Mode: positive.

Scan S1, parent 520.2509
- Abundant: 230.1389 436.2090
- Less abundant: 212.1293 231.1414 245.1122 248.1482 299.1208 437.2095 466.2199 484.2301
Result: Likely formula C22H37N3O11 ([M+H]+, ion C22H38N3O11+). Likely class: Carboxylic acids and derivatives. (p = 0.76). RT = 73 s.
Fragment ions: 212.1293 C11H18NO3+; 230.1389 C11H20NO4+; 436.2090 C21H30N3O7+ (loss of CH8O4); 466.2199 C22H32N3O8+ (loss of 3 H2O); 484.2301 C22H34N3O9+ (loss of 2 H2O)

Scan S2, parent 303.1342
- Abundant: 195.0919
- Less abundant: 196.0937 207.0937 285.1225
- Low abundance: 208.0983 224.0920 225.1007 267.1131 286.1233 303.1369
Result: [M+H]+ of C16H18N2O4; a weak lead is Aspergillspin B, OCC(O)C(O)CC(O)c1nccc2c1[nH]c1ccccc12 or something close to it. Likely class: Harmala alkaloids. (p = 0.52). RT = 138 s.
Fragment ions: 195.0919 C13H11N2+ (loss of C3H8O4); 224.0920 C11H14NO4+ (loss of C5H5N); 303.1369 precursor
Ranked candidates for C16H18N2O4 [M+H]+: Aspergillspin B, OCC(O)C(O)CC(O)c1nccc2c1[nH]c1ccccc12: 0.37; other: 0.63

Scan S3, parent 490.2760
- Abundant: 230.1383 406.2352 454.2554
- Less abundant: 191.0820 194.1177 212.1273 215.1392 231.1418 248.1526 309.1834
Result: Likely formula C22H39N3O9 ([M+H]+, ion C22H40N3O9+). Likely class: Carboxylic acids and derivatives. (p = 0.76). RT = 192 s.
Fragment ions: 191.0820 C10H11N2O2+; 194.1177 C11H16NO2+; 215.1392 C10H19N2O3+; 230.1383 C11H20NO4+; 248.1526 C14H20N2O2+•; 309.1834 C19H23N3O+•; 406.2352 C21H32N3O5+ (loss of CH8O4); 454.2554 C22H36N3O7+ (loss of 2 H2O)

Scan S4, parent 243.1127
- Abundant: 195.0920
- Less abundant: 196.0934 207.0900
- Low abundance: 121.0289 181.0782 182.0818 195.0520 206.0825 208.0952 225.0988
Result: Candidate ion formulas, none certain: C14H15N2O2+ (35% of fragment height). If right, neutral C14H14N2O2, [M+H]+. Assuming C14H15N2O2+: fragment formulas: 195.0920 C13H11N2+, 121.0289 C7H5O2+. RT = 196 s

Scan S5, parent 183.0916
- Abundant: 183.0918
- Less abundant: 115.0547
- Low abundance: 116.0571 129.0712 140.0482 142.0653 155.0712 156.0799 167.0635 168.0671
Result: Ion formula probably C12H11N2+. This spectrum alone may not be enough to confirm it. (p = 0.84). RT = 204 s.
Fragment ions: 115.0547 C9H7+ (loss of C3H4N2); 142.0653 C10H8N+ (loss of C2H3N); 183.0918 precursor

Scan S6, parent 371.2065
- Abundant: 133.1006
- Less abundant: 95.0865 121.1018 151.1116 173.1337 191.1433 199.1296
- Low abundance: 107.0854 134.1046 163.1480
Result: Likely formula C19H30O7 ([M+H]+, ion C19H31O7+). Likely class: Prenol lipids. (p = 0.78). RT = 214 s.
Fragment ions: 95.0865 C7H11+; 107.0854 C8H11+; 121.1018 C9H13+; 133.1006 C10H13+; 151.1116 C10H15O+; 163.1480 C12H19+; 173.1337 C13H17+ (loss of C6H14O7); 191.1433 C13H19O+ (loss of C6H12O6)

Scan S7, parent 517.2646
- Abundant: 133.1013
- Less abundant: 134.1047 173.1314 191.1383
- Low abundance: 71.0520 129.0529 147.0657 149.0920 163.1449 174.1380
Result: Small ions: 149.0920 C5H13N2O3+, 147.0657 C6H11O4+, 133.1013 C10H13+. RT = 219 s

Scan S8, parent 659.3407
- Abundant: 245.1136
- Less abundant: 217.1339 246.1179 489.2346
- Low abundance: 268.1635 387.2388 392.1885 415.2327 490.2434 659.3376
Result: [M+H]+ of C32H46N6O9; probably CC(NC(=O)C(N)C(C)C)C(=O)N1CCCC1C(=O)NC(Cc1ccccc1)C(=O)N1CCCC1C(=O)NC(CCC(=O)O)C(=O)O or a near isomer. Likely class: Carboxylic acids and derivatives. (p = 0.80). RT = 222 s.
Fragment ions: 217.1339 C13H17N2O+; 245.1136 C10H17N2O5+; 415.2327 C21H35O8+; 489.2346 C24H33N4O7+ (loss of C8H14N2O2); 490.2434 C26H36NO8+ (loss of C6H11N5O); 659.3376 precursor
Ranked candidates for C32H46N6O9 [M+H]+: CC(NC(=O)C(N)C(C)C)C(=O)N1CCCC1C(=O)NC(Cc1ccccc1)C(=O)N1CCCC1C(=O)NC(CCC(=O)O)C(=O)O: 0.80; other: 0.20

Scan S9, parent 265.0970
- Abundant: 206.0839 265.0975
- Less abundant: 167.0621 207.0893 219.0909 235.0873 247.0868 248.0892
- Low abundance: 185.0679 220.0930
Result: Ion formula probably C16H13N2O2+. This spectrum alone may not be enough to confirm it. (p = 0.82). RT = 236 s.
Fragment ions: 206.0839 C14H10N2+•; 235.0873 C15H11N2O+ (loss of CH2O); 247.0868 C16H11N2O+ (loss of H2O); 265.0975 precursor
Ranked candidates for C16H12N2O2 [M+H]+: Perlolyrine, OCc1ccc(-c2nccc3c2[nH]c2ccccc23)o1: 0.29; [2-(9H-pyrido[3,4-b]indol-1-yl)furan-3-yl]methanol, OCc1ccoc1-c1nccc2c1[nH]c1ccccc12: 0.19; OCc1ccc(-c2nccc3[nH]c4ccccc4c23)o1: 0.05; other: 0.47

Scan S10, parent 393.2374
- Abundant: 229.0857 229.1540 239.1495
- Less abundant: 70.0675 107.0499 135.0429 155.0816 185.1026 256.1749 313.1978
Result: Small ions: 155.0816 C7H11N2O2+, 107.0499 C7H7O+. RT = 242 s

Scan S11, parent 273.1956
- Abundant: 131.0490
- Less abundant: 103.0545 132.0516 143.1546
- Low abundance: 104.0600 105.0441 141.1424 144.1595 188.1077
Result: Candidate ion formulas, none certain: C17H25N2O+ (72% of fragment height). If right, neutral C17H24N2O, [M+H]+. Assuming C17H25N2O+: fragments: 143.1546 C8H19N2+, 131.0490 C9H7O+, 103.0545 C8H7+. RT = 243 s

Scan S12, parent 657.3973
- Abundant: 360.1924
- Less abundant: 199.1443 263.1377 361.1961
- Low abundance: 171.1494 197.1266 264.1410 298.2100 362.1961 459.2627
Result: [M+H]+ of C34H52N6O7; probably CC(C)C(N)C(=O)NC(C(=O)NC(C(=O)N1CCCC1C(=O)N1CCCC1C(=O)NC(Cc1ccccc1)C(=O)O)C(C)C)C(C)C or a near isomer. Likely class: Polypeptides. (p = 0.72). RT = 257 s.
Fragment ions: 171.1494 C9H19N2O+; 199.1443 C10H19N2O2+; 298.2100 C10H28N5O5+; 360.1924 C19H26N3O4+
Ranked candidates for C34H52N6O7 [M+H]+: CC(C)C(N)C(=O)NC(C(=O)NC(C(=O)N1CCCC1C(=O)N1CCCC1C(=O)NC(Cc1ccccc1)C(=O)O)C(C)C)C(C)C: 0.72; other: 0.28

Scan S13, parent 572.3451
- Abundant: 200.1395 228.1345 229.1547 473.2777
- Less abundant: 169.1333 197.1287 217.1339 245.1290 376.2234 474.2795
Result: [M+H]+ of C30H45N5O6; a weak lead is CC(C)CC(NC(=O)C(Cc1ccccc1)NC(=O)C1CCCN1C(=O)C1CCCN1C(=O)C(N)C(C)C)C(=O)O or something close to it. (p = 0.52). RT = 261 s.
Fragment ions: 169.1333 C9H17N2O+; 197.1287 C10H17N2O2+; 200.1395 C9H18N3O2+; 217.1339 C13H17N2O+; 228.1345 C10H18N3O3+; 229.1547 C11H21N2O3+; 245.1290 C14H17N2O2+; 376.2234 C20H30N3O4+ (loss of C10H16N2O2); 473.2777 C25H37N4O5+ (loss of C5H9NO)
Ranked candidates for C30H45N5O6 [M+H]+: CC(C)CC(NC(=O)C(Cc1ccccc1)NC(=O)C1CCCN1C(=O)C1CCCN1C(=O)C(N)C(C)C)C(=O)O: 0.18; CCC(C)C(NC(=O)C(Cc1ccccc1)NC(=O)C1CCCN1C(=O)C1CCCN1C(=O)C(N)C(C)C)C(=O)O (in silico): 0.04; CC(C)CC(NC(=O)C1CCCN1C(=O)C(Cc1ccccc1)NC(=O)C1CCCN1C(=O)C(N)C(C)C)C(=O)O (in silico): 0.03; other: 0.75

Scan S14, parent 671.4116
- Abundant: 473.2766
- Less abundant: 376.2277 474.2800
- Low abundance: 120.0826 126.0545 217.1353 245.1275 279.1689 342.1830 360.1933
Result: [M+H]+ of C35H54N6O7; a weak lead is CC(C)CC(NC(=O)C(Cc1ccccc1)NC(=O)C1CCCN1C(=O)C1CCCN1C(=O)C(NC(=O)C(N)C(C)C)C(C)C)C(=O)O or something close to it. Likely class: Polypeptides. (p = 0.57). RT = 273 s.
Fragment ions: 126.0545 C6H8NO2+; 360.1933 C19H26N3O4+; 376.2277 C25H30NO2+; 473.2766 C25H37N4O5+ (loss of C10H18N2O2)
Ranked candidates for C35H54N6O7 [M+H]+: CC(C)CC(NC(=O)C(Cc1ccccc1)NC(=O)C1CCCN1C(=O)C1CCCN1C(=O)C(NC(=O)C(N)C(C)C)C(C)C)C(=O)O: 0.57; CCC(C)C(NC(=O)C(Cc1ccccc1)NC(=O)C1CCCN1C(=O)C1CCCN1C(=O)C(NC(=O)C(N)C(C)C)C(C)C)C(=O)O (in silico): 0.05; other: 0.38

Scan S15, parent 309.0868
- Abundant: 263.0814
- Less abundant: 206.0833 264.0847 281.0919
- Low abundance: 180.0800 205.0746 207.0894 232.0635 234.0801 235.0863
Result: [M+H]+ of C17H12N2O4, probably Flazin, O=C(O)c1cc2c([nH]c3ccccc32)c(-c2ccc(CO)o2)n1. Likely class: Harmala alkaloids. (p = 0.81). RT = 274 s.
Fragment ions: 206.0833 C14H10N2+•; 235.0863 C15H11N2O+ (loss of C2H2O3); 263.0814 C16H11N2O2+ (loss of CH2O2); 281.0919 C16H13N2O3+ (loss of CO)
Ranked candidates for C17H12N2O4 [M+H]+: Flazin, O=C(O)c1cc2c([nH]c3ccccc32)c(-c2ccc(CO)o2)n1: 0.81; other: 0.19

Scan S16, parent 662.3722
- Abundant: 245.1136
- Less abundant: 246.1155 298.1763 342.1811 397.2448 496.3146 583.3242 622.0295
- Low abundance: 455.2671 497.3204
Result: Not annotated. RT = 279 s

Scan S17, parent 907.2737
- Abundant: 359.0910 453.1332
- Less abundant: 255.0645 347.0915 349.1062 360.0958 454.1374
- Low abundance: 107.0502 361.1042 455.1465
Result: [M+H]+ of C56H42O12; a weak lead is Oc1ccc(C2Oc3cc(O)cc4c3C2c2cc(O)cc(O)c2C(c2ccc(O)cc2)C4c2cc(C3c4c(O)cc(O)cc4C4c5c(O)cc(O)cc5C3C4c3ccc(O)cc3)ccc2O)cc1 or something close to it. Likely class: 2-arylbenzofuran flavonoids. (p = 0.50). RT = 282 s.
Fragment ions: 107.0502 C7H7O+; 255.0645 C15H11O4+; 347.0915 C21H15O5+; 349.1062 C21H17O5+; 359.0910 C22H15O5+; 453.1332 C28H21O6+
Ranked candidates for C56H42O12 [M+H]+: Hopeaphenol, Oc1ccc(C2Oc3cc(O)cc4c3C2c2cc(O)cc(O)c2C(c2ccc(O)cc2)C4C2c3cc(O)cc4c3C(c3cc(O)cc(O)c3C2c2ccc(O)cc2)C(c2ccc(O)cc2)O4)cc1: 0.23; Oc1ccc(C2Oc3cc(O)cc(C=Cc4ccc(OC5c6cc(O)cc7c6C(c6cc(O)cc(O)c6C5c5ccc(O)cc5)C(c5ccc(O)cc5)O7)cc4)c3C2c2cc(O)cc(O)c2)cc1: 0.11; Oc1ccc(C2Oc3cc(O)cc4c3C2c2cc(O)cc(O)c2C(c2ccc(O)cc2)C4c2cc(C=C3c4cc(O)cc(O)c4C(c4cc(O)cc(O)c4)C3c3ccc(O)cc3)ccc2O)cc1: 0.05; Oc1ccc(C2Oc3cc(O)c4c5c3C2c2cc(O)cc(O)c2C(c2ccc(O)cc2)C5c2c(O)cc(O)c3c2C(C4c2ccc(O)cc2)C(c2cc(O)cc(O)c2)C3c2ccc(O)cc2)cc1: 0.05; Oc1ccc(C2Oc3cc(O)cc4c3C2c2cc(O)cc(O)c2C(c2ccc(O)cc2)C4c2cc(C3c4c(O)cc(O)cc4C4c5c(O)cc(O)cc5C3C4c3ccc(O)cc3)ccc2O)cc1: 0.05; other: 0.51

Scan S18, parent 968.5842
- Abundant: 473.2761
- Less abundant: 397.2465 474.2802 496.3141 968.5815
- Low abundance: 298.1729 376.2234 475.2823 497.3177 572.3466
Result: [M+H]+ of C49H77N9O11; a weak lead is CC(C)CC(NC(=O)C(Cc1ccccc1)NC(=O)C1CCCN1C(=O)C1CCCN1C(=O)C(NC(=O)C(NC(=O)C(NC(=O)C1CCCN1C(=O)C(N)C(C)O)C(C)C)C(C)C)C(C)C)C(=O)O or something close to it. Likely class: Polypeptides. (p = 0.51). RT = 292 s.
Ranked candidates for C49H77N9O11 [M+H]+: CC(C)CC(NC(=O)C(Cc1ccccc1)NC(=O)C1CCCN1C(=O)C1CCCN1C(=O)C(NC(=O)C(NC(=O)C(NC(=O)C1CCCN1C(=O)C(N)C(C)O)C(C)C)C(C)C)C(C)C)C(=O)O: 0.38; other: 0.62

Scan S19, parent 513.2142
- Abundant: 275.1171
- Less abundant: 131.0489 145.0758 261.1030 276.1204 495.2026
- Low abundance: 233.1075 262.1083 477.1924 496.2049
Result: Likely formula C29H28N4O5 ([M+H]+, ion C29H29N4O5+). RT = 302 s

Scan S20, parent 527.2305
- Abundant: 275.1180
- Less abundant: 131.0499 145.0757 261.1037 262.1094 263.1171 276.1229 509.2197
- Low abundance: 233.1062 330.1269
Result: Candidate ion formulas, none certain: C29H36ClN2O5+ (91% of fragment height). Mass differences fit H2O to 509.2197. Small ions: 145.0757 C9H9N2+. RT = 333 s

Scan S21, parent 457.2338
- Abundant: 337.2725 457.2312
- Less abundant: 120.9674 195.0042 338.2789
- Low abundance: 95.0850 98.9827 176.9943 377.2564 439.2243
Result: A weak lead: LPA 18:2, C21H39O7P, [M+Na]+. (p = 0.53). RT = 430 s.
Fragment ions: 95.0850 C7H11+; 337.2725 C19H38NaO3+ (loss of C2HO4P); 439.2243 C21H37NaO6P+ (loss of H2O); 457.2312 precursor

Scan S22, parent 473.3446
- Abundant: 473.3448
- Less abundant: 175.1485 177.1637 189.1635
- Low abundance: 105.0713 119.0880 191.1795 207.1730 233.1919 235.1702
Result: Candidate ion formulas, none certain: C24H50NaO7+ (63% of fragment height). RT = 466 s

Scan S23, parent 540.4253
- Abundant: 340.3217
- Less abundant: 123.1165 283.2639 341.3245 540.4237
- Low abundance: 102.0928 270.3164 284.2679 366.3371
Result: Likely formula C31H57NO6 ([M+H]+, ion C31H58NO6+). Likely class: Fatty Acyls. (p = 0.81). RT = 474 s.
Fragment ions: 123.1165 C9H15+; 270.3164 C18H40N+; 283.2639 C18H35O2+; 340.3217 C21H42NO2+; 366.3371 C23H44NO2+ (loss of C8H14O4); 540.4237 precursor
Ranked candidates for C31H57NO6 [M+H]+: CCCCCCCCCCCCCCCC(=O)OCCN1C(C)(C)CC(OC(=O)CCC(=O)O)CC1(C)C (in silico): 0.23; other: 0.77

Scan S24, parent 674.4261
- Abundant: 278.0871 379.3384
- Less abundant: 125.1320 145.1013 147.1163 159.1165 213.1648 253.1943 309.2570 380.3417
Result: Small ions: 159.1165 C12H15+, 145.1013 C11H13+, 125.1320 C9H17+. RT = 492 s

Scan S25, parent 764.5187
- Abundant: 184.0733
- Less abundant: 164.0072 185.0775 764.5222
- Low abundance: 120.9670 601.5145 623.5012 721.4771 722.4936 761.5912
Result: Ion formula probably C41H76NNaO8P+. Likely class: Glycerophospholipids. (p = 0.58). RT = 562 s.
Fragment ions: 623.5012 C39H68NaO4+ (loss of C2H8NO4P); 721.4771 C39H71NaO8P+ (loss of C2H5N); 764.5222 precursor

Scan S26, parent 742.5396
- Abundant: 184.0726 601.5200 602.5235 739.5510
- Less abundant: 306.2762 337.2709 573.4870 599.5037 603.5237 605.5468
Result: Ion formula probably C41H77NO8P+. Likely class: Glycerophospholipids. A better scan would help confirm this. (p = 0.86). RT = 617 s.
Fragment ions: 184.0726 C9H12O4+•; 573.4870 C37H65O4+ (loss of C4H12NO4P); 599.5037 C39H67O4+ (loss of C2H10NO4P); 601.5200 C39H69O4+ (loss of C2H8NO4P)

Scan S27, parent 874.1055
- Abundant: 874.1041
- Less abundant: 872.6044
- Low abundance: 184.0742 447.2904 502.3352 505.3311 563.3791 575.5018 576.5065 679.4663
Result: Unassigned. RT = 645 s

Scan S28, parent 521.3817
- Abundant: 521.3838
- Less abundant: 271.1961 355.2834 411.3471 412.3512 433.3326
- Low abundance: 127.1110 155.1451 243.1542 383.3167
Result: The ion is C29H54NaO6+. A better scan would help confirm this. RT = 651 s

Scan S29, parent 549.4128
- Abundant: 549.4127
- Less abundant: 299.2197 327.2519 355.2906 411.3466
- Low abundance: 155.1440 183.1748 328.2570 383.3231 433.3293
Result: Ion formula probably C31H58NaO6+. RT = 674 s.
Fragment ions: 155.1440 C10H19O+; 183.1748 C12H23O+; 299.2197 C15H32NaO4+; 327.2519 C17H36NaO4+; 433.3293 C25H46NaO4+ (loss of C6H12O2); 549.4127 precursor

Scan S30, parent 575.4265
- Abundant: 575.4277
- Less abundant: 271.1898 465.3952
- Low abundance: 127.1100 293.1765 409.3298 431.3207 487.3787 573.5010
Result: Ion formula probably C33H60NaO6+. RT = 681 s.
Fragment ions: 271.1898 C15H27O4+; 409.3298 C23H46NaO4+ (loss of C10H14O2); 465.3952 C29H53O4+ (loss of C4H7NaO2); 487.3787 C31H51O4+ (loss of C2H9NaO2); 575.4277 precursor

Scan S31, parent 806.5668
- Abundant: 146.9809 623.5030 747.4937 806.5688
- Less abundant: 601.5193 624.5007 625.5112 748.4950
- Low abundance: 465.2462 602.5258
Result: Ion formula probably C44H82NNaO8P+. Likely class: Glycerophospholipids. (p = 0.74). RT = 690 s.
Fragment ions: 747.4937 C41H73NaO8P+ (loss of C3H9N); 806.5688 precursor

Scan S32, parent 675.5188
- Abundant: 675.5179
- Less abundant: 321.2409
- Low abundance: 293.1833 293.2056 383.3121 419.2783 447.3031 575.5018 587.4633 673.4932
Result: Ion formula probably C39H72NaO7+. (p = 0.50). RT = 701 s.
Fragment ions: 321.2409 C18H34NaO3+; 419.2783 C23H40NaO5+; 575.5018 C35H68NaO4+ (loss of C4H4O3); 587.4633 C35H64NaO5+ (loss of C4H8O2); 675.5179 precursor

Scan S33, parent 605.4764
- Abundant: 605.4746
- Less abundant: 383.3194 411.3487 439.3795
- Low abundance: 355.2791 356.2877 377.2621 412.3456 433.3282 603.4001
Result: The ion is C35H66NaO6+. A better scan would help confirm this. RT = 741 s

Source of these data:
Source given for the study: food metagenome
Instrument: maXis
Preparation in this study: Global FoodOmics ethanol extraction; C18 reversed-phase UHPLC; Bruker maXis Impact QTOF, positive polarity data-dependent LC-MS/MS.
Sample: setting: food; method: C18 RP-UHPLC, positive mode, Bruker maXis Impact; food type: Raisins; extract: ethanol; material: raisin
Dataset: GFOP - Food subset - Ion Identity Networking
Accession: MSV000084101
